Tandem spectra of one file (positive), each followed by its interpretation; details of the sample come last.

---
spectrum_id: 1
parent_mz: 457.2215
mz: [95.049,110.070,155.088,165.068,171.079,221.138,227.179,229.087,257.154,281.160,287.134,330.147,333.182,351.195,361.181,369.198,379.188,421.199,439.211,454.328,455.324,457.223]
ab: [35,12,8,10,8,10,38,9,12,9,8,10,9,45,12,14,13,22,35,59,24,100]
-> Ion formula probably C26H33O7+. Confidence 0.85. RT = 3.0 min.
Annotated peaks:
- 457.223: C26H33O7+ (precursor)
- 439.211: C26H31O6+ loss of H2O
- 421.199: C26H29O5+ loss of 2 H2O
- 379.188: C24H27O4+ loss of C2H6O3
- 361.181: C24H25O3+ loss of C2H8O4
- 351.195: C23H27O3+
- 333.182: C23H25O2+
- 330.147: C19H22O5+•
- 281.160: C12H25O7+
- 257.154: C17H21O2+
- 227.179: C17H23+
- 95.049: C6H7O+

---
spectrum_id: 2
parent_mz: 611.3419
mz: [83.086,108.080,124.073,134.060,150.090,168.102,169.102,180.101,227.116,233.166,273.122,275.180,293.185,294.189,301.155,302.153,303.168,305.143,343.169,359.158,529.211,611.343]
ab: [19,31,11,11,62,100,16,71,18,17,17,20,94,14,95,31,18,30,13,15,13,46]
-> Ion C33H47N4O7+, likely [M+H]+ of C33H46N4O7; structure open. A better scan would help confirm this. Confidence 0.79. RT = 3.2 min.
Annotated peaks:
- 611.343: C33H47N4O7+ (precursor)
- 359.158: C19H23N2O5+
- 343.169: C24H23O2+
- 305.143: C11H21N4O6+
- 303.168: C17H23N2O3+
- 302.153: C21H20NO+
- 301.155: C17H21N2O3+
- 293.185: C16H25N2O3+
- 275.180: C21H23+
- 273.122: C15H17N2O3+
- 227.116: C14H15N2O+
- 180.101: C10H14NO2+
- 168.102: C9H14NO2+
- 134.060: C8H8NO+
- 124.073: C5H8N4+•
- 108.080: C7H10N+
- 83.086: C6H11+

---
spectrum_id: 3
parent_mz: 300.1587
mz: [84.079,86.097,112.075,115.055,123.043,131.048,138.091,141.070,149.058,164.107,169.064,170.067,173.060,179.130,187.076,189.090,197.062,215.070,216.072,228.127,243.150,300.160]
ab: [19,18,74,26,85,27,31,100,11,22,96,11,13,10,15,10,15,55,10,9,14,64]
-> [M+H]+ of C18H21NO3; best candidate, uncertain: O=C(C=CC=CC=Cc1ccc(O)c(O)c1)N1CCCCC1. Confidence 0.59. RT = 3.2 min.
Annotated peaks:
- 300.160: C18H22NO3+ (precursor)
- 215.070: C13H11O3+ loss of C5H11N
- 189.090: C12H13O2+
- 187.076: C12H11O2+
- 173.060: C11H9O2+
- 169.064: C12H9O+
- 164.107: C10H14NO+
- 141.070: C11H9+
- 138.091: C8H12NO+
- 131.048: C9H7O+
- 123.043: C7H7O2+
- 115.055: C9H7+
- 112.075: C6H10NO+
- 86.097: C5H12N+
Candidates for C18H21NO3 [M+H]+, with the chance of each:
- O=C(C=CC=CC=Cc1ccc(O)c(O)c1)N1CCCCC1, p=0.59
- other, p=0.41

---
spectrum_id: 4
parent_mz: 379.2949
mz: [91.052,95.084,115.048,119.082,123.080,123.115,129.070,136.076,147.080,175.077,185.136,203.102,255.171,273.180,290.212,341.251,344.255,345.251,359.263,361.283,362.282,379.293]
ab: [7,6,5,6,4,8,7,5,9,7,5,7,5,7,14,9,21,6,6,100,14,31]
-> Ion formula probably C22H39N2O3+. Confidence 0.75. RT = 3.2 min.
Annotated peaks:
- 379.293: C22H39N2O3+ (precursor)
- 361.283: C22H37N2O2+ loss of H2O
- 345.251: C21H33N2O2+ loss of CH6O
- 290.212: C18H28NO2+ loss of C4H11NO
- 255.171: C13H23N2O3+
- 147.080: C10H11O+
- 136.076: C8H10NO+
- 129.070: C10H9+
- 123.080: C8H11O+
- 119.082: C4H11N2O2+

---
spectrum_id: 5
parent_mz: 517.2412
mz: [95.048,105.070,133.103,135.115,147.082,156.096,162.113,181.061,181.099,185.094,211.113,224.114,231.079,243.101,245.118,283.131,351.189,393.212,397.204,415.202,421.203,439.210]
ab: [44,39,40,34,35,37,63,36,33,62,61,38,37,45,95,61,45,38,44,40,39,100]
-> The ion is C28H37O9+. A better scan would help confirm this. RT = 3.2 min

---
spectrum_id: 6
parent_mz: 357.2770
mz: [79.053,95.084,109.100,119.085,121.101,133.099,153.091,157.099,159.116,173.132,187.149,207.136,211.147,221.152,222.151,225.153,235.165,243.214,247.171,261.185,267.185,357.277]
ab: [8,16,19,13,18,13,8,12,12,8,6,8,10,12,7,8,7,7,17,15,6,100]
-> Ion formula probably C24H37O2+. RT = 3.2 min

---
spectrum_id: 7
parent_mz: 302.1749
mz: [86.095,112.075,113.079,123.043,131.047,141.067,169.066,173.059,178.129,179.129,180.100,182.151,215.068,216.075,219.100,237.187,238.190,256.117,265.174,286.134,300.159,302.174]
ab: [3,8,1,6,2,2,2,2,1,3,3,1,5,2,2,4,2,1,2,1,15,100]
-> Ion C18H24NO3+, likely [M+H]+ of C18H23NO3; structure open. Confidence 0.78. RT = 3.3 min.
Annotated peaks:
- 302.174: C18H24NO3+ (precursor)
- 219.100: C13H15O3+ loss of C5H9N
- 215.068: C13H11O3+ loss of C5H13N
- 180.100: C10H14NO2+
- 179.129: C11H17NO+•
- 173.059: C11H9O2+
- 123.043: C7H7O2+
- 112.075: C6H10NO+
- 86.095: C5H12N+

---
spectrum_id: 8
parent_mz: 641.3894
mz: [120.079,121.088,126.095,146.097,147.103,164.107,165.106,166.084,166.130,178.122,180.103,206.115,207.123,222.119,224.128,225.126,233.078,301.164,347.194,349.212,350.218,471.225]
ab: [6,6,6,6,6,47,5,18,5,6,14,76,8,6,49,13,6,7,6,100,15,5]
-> Ion C35H53N4O7+, likely [M+H]+ of C35H52N4O7; structure open. Class: Tetrapyrroles and derivatives. Confidence 0.72. RT = 3.3 min.
Annotated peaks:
- 471.225: C24H31N4O6+
- 349.212: C19H29N2O4+
- 233.078: C8H13N2O6+
- 225.126: C16H17O+
- 224.128: C12H18NO3+
- 178.122: C11H16NO+
- 166.084: C7H10N4O+•
- 164.107: C10H14NO+
- 146.097: C10H12N+
- 120.079: C8H10N+

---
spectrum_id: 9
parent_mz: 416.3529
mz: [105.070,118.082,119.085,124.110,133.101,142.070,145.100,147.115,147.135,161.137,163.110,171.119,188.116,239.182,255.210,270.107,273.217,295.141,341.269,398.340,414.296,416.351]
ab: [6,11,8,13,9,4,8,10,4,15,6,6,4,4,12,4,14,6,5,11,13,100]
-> Ion formula probably C27H46NO2+. RT = 3.4 min

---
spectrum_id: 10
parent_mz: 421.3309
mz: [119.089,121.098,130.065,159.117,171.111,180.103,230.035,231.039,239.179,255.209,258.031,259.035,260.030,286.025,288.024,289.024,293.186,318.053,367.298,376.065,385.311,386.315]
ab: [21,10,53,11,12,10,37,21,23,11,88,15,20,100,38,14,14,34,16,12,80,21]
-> Ion formula probably C26H45O4+. Some main peaks are unassigned, so the spectrum may be mixed. RT = 3.4 min

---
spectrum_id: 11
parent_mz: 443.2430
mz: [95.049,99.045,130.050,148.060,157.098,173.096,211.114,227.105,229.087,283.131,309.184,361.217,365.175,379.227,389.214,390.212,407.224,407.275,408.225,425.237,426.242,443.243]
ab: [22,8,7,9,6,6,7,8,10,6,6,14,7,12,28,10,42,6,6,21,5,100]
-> Ion formula probably C26H35O6+. A better scan would help confirm this. RT = 3.4 min

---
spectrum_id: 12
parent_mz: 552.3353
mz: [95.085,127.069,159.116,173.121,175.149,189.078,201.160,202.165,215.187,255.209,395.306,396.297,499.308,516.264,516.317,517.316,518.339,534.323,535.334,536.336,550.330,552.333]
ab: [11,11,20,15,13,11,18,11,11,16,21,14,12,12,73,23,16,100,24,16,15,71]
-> Ion formula probably C30H50NO6S+. A better scan would help confirm this. RT = 3.4 min

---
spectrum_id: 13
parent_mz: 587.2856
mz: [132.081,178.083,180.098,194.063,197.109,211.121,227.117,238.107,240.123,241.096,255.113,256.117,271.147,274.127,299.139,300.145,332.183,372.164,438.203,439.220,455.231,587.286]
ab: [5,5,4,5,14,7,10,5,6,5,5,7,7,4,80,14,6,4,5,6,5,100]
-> Ion formula probably C33H39N4O6+. Class: Tetrapyrroles and derivatives. Confidence 0.57. RT = 3.5 min.
Annotated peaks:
- 587.286: C33H39N4O6+ (precursor)
- 439.220: C25H31N2O5+
- 299.139: C17H19N2O3+
- 274.127: C12H20NO6+
- 271.147: C21H19+
- 256.117: C12H18NO5+
- 255.113: C15H15N2O2+
- 241.096: C14H13N2O2+
- 240.123: C12H18NO4+
- 238.107: C12H16NO4+
- 227.117: C14H15N2O+
- 211.121: C14H15N2+
- 180.098: C5H14N3O4+
- 132.081: C9H10N+
Candidates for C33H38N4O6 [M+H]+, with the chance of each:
- CCC1=C(C)C(C=c2[nH]c(=Cc3[nH]c(C=C4NC(=O)C(C)=C4CC)c(C)c3CCC(=O)O)c(CCC(=O)O)c2C)=NC1=O, p=0.15
- CC=C1C(=Cc2[nH]c(C=c3[nH]c(=CC4=NC(=O)C(CC)=C4C)c(C)c3CCC(=O)O)c(CCC(=O)O)c2C)N=C(O)C1C, p=0.12
- other, p=0.73

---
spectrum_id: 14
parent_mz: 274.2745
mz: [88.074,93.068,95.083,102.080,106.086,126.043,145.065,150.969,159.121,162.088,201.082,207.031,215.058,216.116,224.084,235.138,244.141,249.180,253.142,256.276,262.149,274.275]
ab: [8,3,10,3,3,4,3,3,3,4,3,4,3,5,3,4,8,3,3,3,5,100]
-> Ion formula probably C16H36NO2+. RT = 3.5 min

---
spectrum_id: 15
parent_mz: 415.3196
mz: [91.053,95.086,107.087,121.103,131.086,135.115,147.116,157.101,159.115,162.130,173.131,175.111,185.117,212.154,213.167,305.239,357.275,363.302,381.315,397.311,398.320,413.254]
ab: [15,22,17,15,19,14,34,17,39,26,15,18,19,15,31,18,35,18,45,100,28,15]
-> The ion is C27H43O3+. RT = 3.6 min

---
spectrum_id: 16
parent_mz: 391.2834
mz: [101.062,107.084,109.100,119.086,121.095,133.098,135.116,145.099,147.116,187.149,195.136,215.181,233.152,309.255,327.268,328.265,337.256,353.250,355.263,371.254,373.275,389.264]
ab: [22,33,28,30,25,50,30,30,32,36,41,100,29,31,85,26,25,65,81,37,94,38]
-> The ion is C24H39O4+. A better scan would help confirm this. RT = 3.6 min

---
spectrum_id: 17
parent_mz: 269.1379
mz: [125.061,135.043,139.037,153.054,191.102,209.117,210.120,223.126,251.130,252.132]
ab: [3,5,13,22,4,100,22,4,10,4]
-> Ion formula probably C14H21O5+. Another ion of the same compound would help confirm this. Confidence 0.87. RT = 3.7 min.
Annotated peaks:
- 209.117: C12H17O3+ loss of C2H4O2
- 153.054: C8H9O3+
- 135.043: C8H7O2+

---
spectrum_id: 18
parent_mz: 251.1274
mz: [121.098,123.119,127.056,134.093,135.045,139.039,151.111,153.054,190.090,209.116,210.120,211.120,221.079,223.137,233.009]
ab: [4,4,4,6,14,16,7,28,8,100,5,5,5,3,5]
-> Ion C14H19O4+, likely [M+H]+ of C14H18O4; structure open. Confidence 0.76. RT = 3.7 min.
Annotated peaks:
- 221.079: C12H13O4+ loss of C2H6
- 209.116: C12H17O3+ loss of C2H2O
- 153.054: C8H9O3+ loss of C6H10O
- 151.111: C10H15O+
- 139.039: C7H7O3+
- 135.045: C8H7O2+

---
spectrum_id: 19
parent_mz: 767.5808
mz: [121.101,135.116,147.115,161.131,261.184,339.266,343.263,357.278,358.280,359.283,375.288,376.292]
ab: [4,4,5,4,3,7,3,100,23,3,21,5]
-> Tentatively CC(CCC(=O)OC1CCC2(C)C(CCC3C2CC(O)C2(C)C(C(C)CCC(=O)O)CCC32)C1)C1CCC2C3CCC4CC(O)CCC4(C)C3CC(O)C12C or a related isomer (C48H78O7, [M+H]+). Confidence 0.52. RT = 3.8 min.
Annotated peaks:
- 375.288: C24H39O3+
- 357.278: C24H37O2+
- 339.266: C24H35O+
- 135.116: C10H15+
Candidates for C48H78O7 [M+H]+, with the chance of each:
- CC(CCC(=O)OC1CCC2(C)C(C1)CC(O)C1C2CCC2(C)C(C(C)CCC(=O)O)CCC12)C1CCC2C3C(O)CC4CC(O)CCC4(C)C3CCC12C, p=0.12
- CC(CCC(=O)OC1CCC2(C)C(CCC3C2CC(O)C2(C)C(C(C)CCC(=O)O)CCC32)C1)C1CCC2C3CCC4CC(O)CCC4(C)C3CC(O)C12C, p=0.08
- CC(CCC(=O)O)C1CCC2C3C(O)CC4CC(OC(=O)CCC(C)C5CCC6C7CCC8CC(O)CCC8(C)C7CC(O)C56C)CCC4(C)C3CCC12C, p=0.03
- CC(CCC(=O)OC1CCC2(C)C(C1)CC(O)C1C2CCC2(C)C(C(C)CCC(=O)O)CCC12)C1CCC2C3CC(O)C4CC(O)CCC4(C)C3CCC12C, p=0.03
- CC(CCC(=O)OC1CC2CC(O)CCC2(C)C2CCC3(C)C(C(C)CCC(=O)O)CCC3C12)C1CCC2C3C(O)CC4CC(O)CCC4(C)C3CCC12C, p=0.03
- other, p=0.71

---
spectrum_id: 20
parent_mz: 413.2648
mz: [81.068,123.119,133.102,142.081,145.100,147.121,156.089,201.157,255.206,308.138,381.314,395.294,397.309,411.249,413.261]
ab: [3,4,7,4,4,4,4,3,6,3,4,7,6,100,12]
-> Ion formula probably C24H38NaO4+. RT = 3.9 min

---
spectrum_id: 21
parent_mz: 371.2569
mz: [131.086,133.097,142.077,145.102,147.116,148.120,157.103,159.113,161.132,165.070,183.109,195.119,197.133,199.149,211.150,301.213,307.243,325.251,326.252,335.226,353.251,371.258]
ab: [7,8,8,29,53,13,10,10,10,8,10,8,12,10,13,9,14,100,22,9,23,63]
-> The ion is C24H35O3+. A better scan would help confirm this. Confidence 0.98. RT = 3.9 min.
Annotated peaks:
- 371.258: C24H35O3+ (precursor)
- 325.251: C23H33O+ loss of CH2O2
- 307.243: C23H31+ loss of CH2O2 + H2O
- 301.213: C20H29O2+ loss of C4H6O
- 199.149: C15H19+
- 197.133: C15H17+
- 165.070: C13H9+
- 161.132: C12H17+
- 147.116: C11H15+

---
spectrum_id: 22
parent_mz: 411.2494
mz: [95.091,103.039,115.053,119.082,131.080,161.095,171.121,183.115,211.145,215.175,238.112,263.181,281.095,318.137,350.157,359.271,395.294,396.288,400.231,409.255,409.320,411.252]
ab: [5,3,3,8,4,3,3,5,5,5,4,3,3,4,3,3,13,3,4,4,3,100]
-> The ion is C24H36NaO4+. Another ion of the same compound would help confirm this. RT = 4.0 min

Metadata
Organism: Homo sapiens
Acquired on: maXis
This injection: clinical group: healthy; extract: methanol-water (1:1); material: feces; method: reverse phase C18, ESI positive, maXis II
Study: twin study
